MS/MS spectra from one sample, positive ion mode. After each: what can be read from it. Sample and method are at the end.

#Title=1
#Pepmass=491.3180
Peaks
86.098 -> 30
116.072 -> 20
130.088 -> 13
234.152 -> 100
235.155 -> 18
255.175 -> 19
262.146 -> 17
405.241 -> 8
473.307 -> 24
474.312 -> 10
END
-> Best ion formula, uncertain: C27H43N2O6+. (p = 0.69). RT = 5.0 min.
Assigned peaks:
86.098: C5H12N+
116.072: C5H10NO2+
130.088: C6H12NO2+
234.152: C14H20NO2+
255.175: C18H23O+
262.146: C15H20NO3+
473.307: C27H41N2O5+ (H2O lost)

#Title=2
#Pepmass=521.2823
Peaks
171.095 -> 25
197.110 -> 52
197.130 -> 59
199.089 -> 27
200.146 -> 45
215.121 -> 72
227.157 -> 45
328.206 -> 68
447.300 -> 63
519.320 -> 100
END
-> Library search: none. Formula: undetermined. RT = 5.1 min

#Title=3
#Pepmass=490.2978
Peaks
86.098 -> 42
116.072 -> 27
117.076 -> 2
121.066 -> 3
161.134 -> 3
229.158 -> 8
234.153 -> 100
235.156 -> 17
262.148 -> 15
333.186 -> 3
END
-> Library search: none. Formula: undetermined. By mass alone: 116.072 C5H10NO2+, 86.098 C5H12N+. Commonly read as 86.098 (leucine or isoleucine immonium), though other structures fit. RT = 5.1 min

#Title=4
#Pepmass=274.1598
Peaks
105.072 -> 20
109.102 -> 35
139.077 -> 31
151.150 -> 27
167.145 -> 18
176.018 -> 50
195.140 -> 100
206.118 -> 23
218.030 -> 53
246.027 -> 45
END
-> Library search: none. Formula: undetermined. By mass alone: 167.145 C11H19O+, 151.150 C11H19+, 109.102 C8H13+. RT = 5.1 min

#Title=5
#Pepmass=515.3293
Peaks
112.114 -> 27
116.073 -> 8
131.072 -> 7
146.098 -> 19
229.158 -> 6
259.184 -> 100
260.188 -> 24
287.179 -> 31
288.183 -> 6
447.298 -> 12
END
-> Likely formula C28H42N4O5 ([M+H]+, ion C28H43N4O5+). Likely class: Carboxylic acids and derivatives. (p = 0.85). RT = 5.1 min.
Assigned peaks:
112.114: C7H14N+
131.072: C6H11O3+
146.098: C10H12N+
259.184: C16H23N2O+
287.179: C17H23N2O2+
447.298: C24H39N4O4+ (C4H4O lost)

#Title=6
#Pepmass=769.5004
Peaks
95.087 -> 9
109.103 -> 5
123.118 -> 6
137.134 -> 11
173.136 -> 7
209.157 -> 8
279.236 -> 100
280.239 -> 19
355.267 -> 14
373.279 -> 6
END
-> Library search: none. Formula: undetermined. By mass alone: 137.134 C10H17+, 123.118 C9H15+, 109.103 C8H13+, 95.087 C7H11+. RT = 5.2 min

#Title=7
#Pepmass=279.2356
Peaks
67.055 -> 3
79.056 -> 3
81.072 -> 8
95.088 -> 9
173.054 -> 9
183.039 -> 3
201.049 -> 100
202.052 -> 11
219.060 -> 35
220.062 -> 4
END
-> Ion formula C18H31O2+; adduct and structure open. This scan alone may not settle the call. Some main peaks are unassigned, so the spectrum may be mixed. RT = 5.2 min

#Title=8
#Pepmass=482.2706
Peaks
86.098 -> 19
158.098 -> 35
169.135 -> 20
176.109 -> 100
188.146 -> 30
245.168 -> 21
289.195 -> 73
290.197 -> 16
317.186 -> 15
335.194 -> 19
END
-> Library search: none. Formula: undetermined. By mass alone: 86.098 C5H12N+. Commonly read as 86.098 (leucine or isoleucine immonium), though other structures fit. RT = 5.2 min

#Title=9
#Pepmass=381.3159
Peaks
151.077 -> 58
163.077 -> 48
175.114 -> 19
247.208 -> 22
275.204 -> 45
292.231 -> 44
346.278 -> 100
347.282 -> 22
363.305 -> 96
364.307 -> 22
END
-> Best ion formula, uncertain: C22H41N2O3+. (p = 0.55). RT = 5.2 min.
Assigned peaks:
151.077: C9H11O2+
163.077: C10H11O2+
175.114: C12H15O+
247.208: C17H27O+
292.231: C18H30NO2+ (C4H11NO lost)
346.278: C22H36NO2+ (H2O + NH3 lost)
363.305: C22H39N2O2+ (H2O lost)

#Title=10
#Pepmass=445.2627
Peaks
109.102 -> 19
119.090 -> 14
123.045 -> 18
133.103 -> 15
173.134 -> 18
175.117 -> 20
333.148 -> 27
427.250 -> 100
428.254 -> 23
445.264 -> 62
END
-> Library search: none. Formula candidates: C27H33N4O2+ (86% of fragment height). Precursor loses H2O to 427.250. RT = 5.2 min

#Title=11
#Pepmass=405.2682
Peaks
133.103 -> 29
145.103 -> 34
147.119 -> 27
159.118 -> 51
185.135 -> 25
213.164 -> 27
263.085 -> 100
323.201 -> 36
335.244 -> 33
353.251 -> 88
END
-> Likely formula C24H36O5 ([M+H]+, ion C24H37O5+). This scan alone may not settle the call. (p = 0.76). RT = 5.3 min.
Assigned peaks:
133.103: C10H13+
145.103: C11H13+
147.119: C11H15+
159.118: C12H15+
185.135: C14H17+
213.164: C16H21+
323.201: C22H27O2+ (C2H10O3 lost)
Structure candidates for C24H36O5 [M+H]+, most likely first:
CC(CCC(=O)O)C1CCC2C1(C)CCC1C23C=CC2(CC(O)CCC12C)OO3, p=8%
6,7-diketolithocholic acid, CC(CCC(=O)O)C1CCC2C3C(=O)C(=O)C4CC(O)CCC4(C)C3CCC12C, p=6%
CC(CCC(=O)O)C1CCC2C3CCC4CC(O)C(=O)C(=O)C4(C)C3CCC12C, p=3%
something else, p=83%

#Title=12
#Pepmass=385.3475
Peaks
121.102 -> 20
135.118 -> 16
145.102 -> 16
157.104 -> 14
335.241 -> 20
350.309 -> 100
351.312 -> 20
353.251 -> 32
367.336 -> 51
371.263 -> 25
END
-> Likely formula C22H44N2O3 ([M+H]+, ion C22H45N2O3+). This scan alone may not settle the call. (p = 0.79). RT = 5.3 min.
Assigned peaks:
121.102: C9H13+
135.118: C10H15+
145.102: C11H13+
350.309: C22H40NO2+ (H2O + NH3 lost)
367.336: C22H43N2O2+ (H2O lost)

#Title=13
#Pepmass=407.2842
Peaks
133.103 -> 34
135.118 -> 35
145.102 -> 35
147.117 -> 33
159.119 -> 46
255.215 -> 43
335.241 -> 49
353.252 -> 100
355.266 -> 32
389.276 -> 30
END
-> Likely formula C24H38O5 ([M+H]+, ion C24H39O5+). (p = 0.87). RT = 5.3 min.
Assigned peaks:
133.103: C10H13+
135.118: C10H15+
145.102: C11H13+
147.117: C11H15+
159.119: C12H15+
255.215: C19H27+
335.241: C24H31O+ (H8O4 lost)
353.252: C24H33O2+ (3 H2O lost)

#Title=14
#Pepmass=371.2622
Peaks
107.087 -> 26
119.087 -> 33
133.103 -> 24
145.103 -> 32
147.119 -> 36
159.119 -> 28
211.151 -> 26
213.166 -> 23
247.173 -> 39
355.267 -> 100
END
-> Ion formula C24H35O3+; adduct and structure open. Likely class: Steroids and steroid derivatives. (p = 1.00). RT = 5.3 min.
Assigned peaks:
107.087: C8H11+
119.087: C9H11+
133.103: C10H13+
145.103: C11H13+
147.119: C11H15+
159.119: C12H15+
211.151: C16H19+
213.166: C16H21+
247.173: C16H23O2+

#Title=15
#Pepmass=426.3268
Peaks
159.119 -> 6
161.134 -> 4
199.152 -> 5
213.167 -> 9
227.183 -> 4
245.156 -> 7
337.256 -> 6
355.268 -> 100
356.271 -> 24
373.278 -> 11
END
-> Likely cholic acid, CC(CCC(=O)O)C1CCC2C3C(O)CC4CC(O)CCC4(C)C3CC(O)C12C or a close isomer (C24H40O5, [M+NH4]+). This scan alone may not settle the call. (p = 0.85). RT = 5.3 min.
Assigned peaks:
159.119: C12H15+
161.134: C12H17+
213.167: C16H21+
227.183: C17H23+
337.256: C24H33O+ (H11NO4 lost)
355.268: C24H35O2+ (H9NO3 lost)
373.278: C24H37O3+ (2 H2O + NH3 lost)
Structure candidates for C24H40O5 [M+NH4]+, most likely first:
cholic acid, CC(CCC(=O)O)C1CCC2C3C(O)CC4CC(O)CCC4(C)C3CC(O)C12C, p=18%
Muricholic acid, CC(CCC(=O)O)C1CCC2C3C(O)C(O)C4CC(O)CCC4(C)C3CCC12C, p=8%
CC(CCC(=O)O)C1CC(O)C2C3CCC4CC(O)CCC4(C)C3C(O)CC12C, p=8%
CC(CCC(=O)O)C1CCC2C3C(O)CC4CC(O)CCC4(C)C3C(O)CC12C, p=7%
1,3,12-Trihydroxycholan-24-oic acid, CC(CCC(=O)O)C1CCC2C3CCC4CC(O)CC(O)C4(C)C3CC(O)C12C, p=6%
something else, p=53%

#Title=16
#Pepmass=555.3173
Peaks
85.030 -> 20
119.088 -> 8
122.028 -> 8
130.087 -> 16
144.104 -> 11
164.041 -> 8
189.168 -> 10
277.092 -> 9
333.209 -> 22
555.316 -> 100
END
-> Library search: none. Formula: undetermined. By mass alone: 85.030 C4H5O2+. RT = 5.3 min

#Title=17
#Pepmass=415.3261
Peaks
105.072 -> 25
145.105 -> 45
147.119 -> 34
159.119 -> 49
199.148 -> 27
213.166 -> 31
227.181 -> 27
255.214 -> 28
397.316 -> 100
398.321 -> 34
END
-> Likely trihydroxycholestanoic acid, CC(CCCC(C)C1CCC2C3C(O)CC4CC(O)CCC4(C)C3CC(O)C12C)C(=O)O or a close isomer (C27H46O5, [M+H-2H2O]+). Likely class: Steroids and steroid derivatives. (p = 0.81). RT = 5.4 min.
Assigned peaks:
105.072: C8H9+
147.119: C11H15+
159.119: C12H15+
199.148: C15H19+
213.166: C16H21+
227.181: C17H23+
255.214: C19H27+
397.316: C27H41O2+ (H2O lost)
Structure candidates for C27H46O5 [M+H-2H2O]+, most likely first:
trihydroxycholestanoic acid, CC(CCCC(C)C1CCC2C3C(O)CC4CC(O)CCC4(C)C3CC(O)C12C)C(=O)O, p=20%
CC(CCCC(C)C1CC(O)C2C3C(O)CC4CC(O)CCC4(C)C3CCC12C)C(=O)O, p=6%
CCC1C(O)C2C(CC(O)C3(C)C(C(C)CC(C)C(=O)O)CCC23)C2(C)CCC(O)CC12, p=4%
something else, p=70%

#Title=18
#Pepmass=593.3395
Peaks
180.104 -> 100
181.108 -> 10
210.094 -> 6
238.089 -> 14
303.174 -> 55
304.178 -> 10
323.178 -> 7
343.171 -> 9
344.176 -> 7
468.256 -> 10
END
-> [M+H]+ of C33H44N4O6; best candidate, uncertain: Urobilinogen, CCC1=C(C)C(Cc2[nH]c(Cc3[nH]c(CC4NC(=O)C(C)=C4CC)c(C)c3CCC(=O)O)c(CCC(=O)O)c2C)NC1=O. Likely class: Tetrapyrroles and derivatives. (p = 0.64). RT = 5.4 min.
Assigned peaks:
180.104: C10H14NO2+
210.094: C14H12NO+
238.089: C15H12NO2+
344.176: C22H22N3O+
Structure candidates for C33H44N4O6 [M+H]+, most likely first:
Urobilinogen, CCC1=C(C)C(Cc2[nH]c(Cc3[nH]c(CC4NC(=O)C(C)=C4CC)c(C)c3CCC(=O)O)c(CCC(=O)O)c2C)NC1=O, p=64%
CCC1=C(C)C(Cc2[nH]c(Cc3[nH]c(CC4NC(=O)C(CC)=C4C)c(C)c3CCC(=O)O)c(CCC(=O)O)c2C)NC1=O, p=6%
something else, p=30%

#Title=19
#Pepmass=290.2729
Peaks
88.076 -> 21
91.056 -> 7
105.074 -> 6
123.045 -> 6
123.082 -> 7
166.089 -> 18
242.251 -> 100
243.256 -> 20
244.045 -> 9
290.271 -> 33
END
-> Best ion formula, uncertain: C16H36NO3+. This scan alone may not settle the call. (p = 0.65). RT = 5.4 min.
Assigned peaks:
88.076: C4H10NO+
91.056: C7H7+
123.082: C8H11O+
242.251: C15H32NO+ (CH4O2 lost)
290.271: C16H36NO3+ (precursor)

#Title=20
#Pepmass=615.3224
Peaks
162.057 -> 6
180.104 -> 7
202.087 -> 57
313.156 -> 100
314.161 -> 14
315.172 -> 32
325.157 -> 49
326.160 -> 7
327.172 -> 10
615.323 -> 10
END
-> [M+Na]+ of C33H44N4O6; best candidate, uncertain: Urobilinogen, CCC1=C(C)C(Cc2[nH]c(Cc3[nH]c(CC4NC(=O)C(C)=C4CC)c(C)c3CCC(=O)O)c(CCC(=O)O)c2C)NC1=O. Likely class: Tetrapyrroles and derivatives. (p = 0.57). RT = 5.4 min.
Assigned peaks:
162.057: C9H8NO2+
180.104: C10H14NO2+
615.323: C33H44N4NaO6+ (precursor)
Structure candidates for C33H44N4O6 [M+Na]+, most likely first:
Urobilinogen, CCC1=C(C)C(Cc2[nH]c(Cc3[nH]c(CC4NC(=O)C(C)=C4CC)c(C)c3CCC(=O)O)c(CCC(=O)O)c2C)NC1=O, p=57%
CCC1=C(C)C(Cc2[nH]c(Cc3[nH]c(CC4NC(=O)C(CC)=C4C)c(C)c3CCC(=O)O)c(CCC(=O)O)c2C)NC1=O, p=16%
something else, p=27%

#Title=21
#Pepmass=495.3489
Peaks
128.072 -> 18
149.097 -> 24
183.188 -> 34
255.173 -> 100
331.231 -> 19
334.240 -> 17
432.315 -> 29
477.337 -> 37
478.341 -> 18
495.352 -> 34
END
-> Best ion formula, uncertain: C27H47N2O6+. (p = 0.83). RT = 5.4 min.
Assigned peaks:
128.072: C6H10NO2+
149.097: C10H13O+
183.188: C11H23N2+
334.240: C20H32NO3+
432.315: C26H42NO4+ (CH5NO2 lost)
477.337: C27H45N2O5+ (H2O lost)

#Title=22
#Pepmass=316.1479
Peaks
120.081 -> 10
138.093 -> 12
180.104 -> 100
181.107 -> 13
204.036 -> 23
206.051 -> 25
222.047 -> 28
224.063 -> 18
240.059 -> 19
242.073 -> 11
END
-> Likely calcium adduct ion: CaC13H26NO5+. (p = 0.51). RT = 5.4 min

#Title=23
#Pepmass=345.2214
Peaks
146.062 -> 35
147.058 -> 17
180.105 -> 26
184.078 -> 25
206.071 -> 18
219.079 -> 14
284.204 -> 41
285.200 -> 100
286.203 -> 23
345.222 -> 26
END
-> Likely formula C20H28N2O3 ([M+H]+, ion C20H29N2O3+). (p = 0.83). RT = 5.5 min.
Assigned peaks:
146.062: C9H8NO+
180.105: C10H14NO2+
184.078: C12H10NO+
219.079: C11H11N2O3+
284.204: C19H26NO+ (CH3NO2 lost)
285.200: C18H25N2O+ (C2H4O2 lost)
345.222: C20H29N2O3+ (precursor)

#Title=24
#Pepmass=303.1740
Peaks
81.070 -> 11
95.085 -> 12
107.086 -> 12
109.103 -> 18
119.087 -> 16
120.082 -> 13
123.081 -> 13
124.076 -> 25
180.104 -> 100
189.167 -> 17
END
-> Best ion formula, uncertain: C17H23N2O3+. This scan alone may not settle the call. (p = 0.67). RT = 5.5 min.
Assigned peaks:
81.070: C6H9+
95.085: C7H11+
107.086: C8H11+
109.103: C8H13+
119.087: C9H11+
120.082: C8H10N+
123.081: C8H11O+
124.076: C7H10NO+
180.104: C10H14NO2+

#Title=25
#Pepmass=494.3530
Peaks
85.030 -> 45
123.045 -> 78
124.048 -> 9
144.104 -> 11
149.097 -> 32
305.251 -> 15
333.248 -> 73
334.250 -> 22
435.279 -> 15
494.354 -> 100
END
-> Likely formula C28H47NO6 ([M+H]+, ion C28H48NO6+). (p = 0.83). RT = 5.6 min.
Assigned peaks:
85.030: C4H5O2+
123.045: C7H7O2+
144.104: C7H14NO2+
149.097: C10H13O+
305.251: C20H33O2+
435.279: C25H39O6+ (C3H9N lost)
494.354: C28H48NO6+ (precursor)
Structure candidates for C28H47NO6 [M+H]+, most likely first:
C[N+](C)(C)CC(CC(=O)[O-])OC(=O)CCCCCCCCCCCCCCc1cc(O)cc(O)c1 (in silico), p=15%
CC(CCCCCCCCCCCCc1cc(O)cc(O)c1)C(=O)OC(CC(=O)[O-])C[N+](C)(C)C (in silico), p=3%
something else, p=82%

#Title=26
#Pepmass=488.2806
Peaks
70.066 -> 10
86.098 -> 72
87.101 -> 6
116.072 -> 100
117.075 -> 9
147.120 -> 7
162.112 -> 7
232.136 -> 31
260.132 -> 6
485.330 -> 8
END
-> Likely formula C26H37N3O6 ([M+H]+, ion C26H38N3O6+). Likely class: Carboxylic acids and derivatives. (p = 0.76). RT = 5.6 min.
Assigned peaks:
70.066: C4H8N+
86.098: C5H12N+
116.072: C5H10NO2+
162.112: C7H16NO3+
232.136: C14H18NO2+

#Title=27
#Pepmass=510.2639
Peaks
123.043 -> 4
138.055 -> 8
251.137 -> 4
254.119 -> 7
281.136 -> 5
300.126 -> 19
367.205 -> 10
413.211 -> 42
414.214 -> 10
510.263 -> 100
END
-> Likely formula C26H37N3O6 ([M+Na]+, ion C26H37N3NaO6+). This scan alone may not settle the call. (p = 0.76). RT = 5.6 min.
Assigned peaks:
300.126: C17H18NO4+
510.263: C26H37N3NaO6+ (precursor)

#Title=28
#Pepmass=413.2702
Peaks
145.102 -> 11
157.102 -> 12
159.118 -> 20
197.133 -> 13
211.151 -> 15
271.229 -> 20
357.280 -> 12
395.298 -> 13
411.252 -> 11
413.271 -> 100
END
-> Best ion formula, uncertain: C26H37O4+. (p = 0.69). RT = 5.6 min.
Assigned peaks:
145.102: C11H13+
157.102: C12H13+
159.118: C12H15+
197.133: C15H17+
211.151: C16H19+
271.229: C16H31O3+
357.280: C24H37O2+ (C2O2 lost)
413.271: C26H37O4+ (precursor)

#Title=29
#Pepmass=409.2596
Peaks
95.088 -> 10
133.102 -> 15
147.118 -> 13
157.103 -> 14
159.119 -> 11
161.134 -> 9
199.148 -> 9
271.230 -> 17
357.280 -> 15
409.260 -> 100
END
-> Best ion formula, uncertain: C23H37O6+. This scan alone may not settle the call. (p = 0.75). RT = 5.6 min.
Assigned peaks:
133.102: C10H13+
147.118: C11H15+
157.103: C12H13+
159.119: C12H15+
161.134: C12H17+
199.148: C15H19+
271.230: C16H31O3+
409.260: C23H37O6+ (precursor)
Structure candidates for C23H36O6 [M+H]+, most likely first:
Mevinic acid, CCC(C)C(=O)OC1CCC=C2C=CC(C)C(CCC(O)CC(O)CC(=O)O)C21, p=15%
something else, p=85%

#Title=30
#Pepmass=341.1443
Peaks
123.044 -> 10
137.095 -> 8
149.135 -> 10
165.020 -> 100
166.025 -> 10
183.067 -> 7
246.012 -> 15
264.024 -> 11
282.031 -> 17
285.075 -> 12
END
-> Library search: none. Formula: undetermined. By mass alone: 149.135 C11H17+. RT = 5.7 min

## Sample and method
Species: Mus musculus
Mass spectrometer: maXis
Preparation in this study: Fecal samples extracted with methanol; C18 reversed-phase UHPLC, Bruker maXis Impact, positive polarity LC-MS/MS.
Study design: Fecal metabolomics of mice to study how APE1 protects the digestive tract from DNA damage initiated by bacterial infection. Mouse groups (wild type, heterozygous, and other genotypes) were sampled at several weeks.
This injection: material: feces; extract: methanol; method: C18 RP-UHPLC, positive mode, maXis Impact
Project: SEED Mouse Fecal
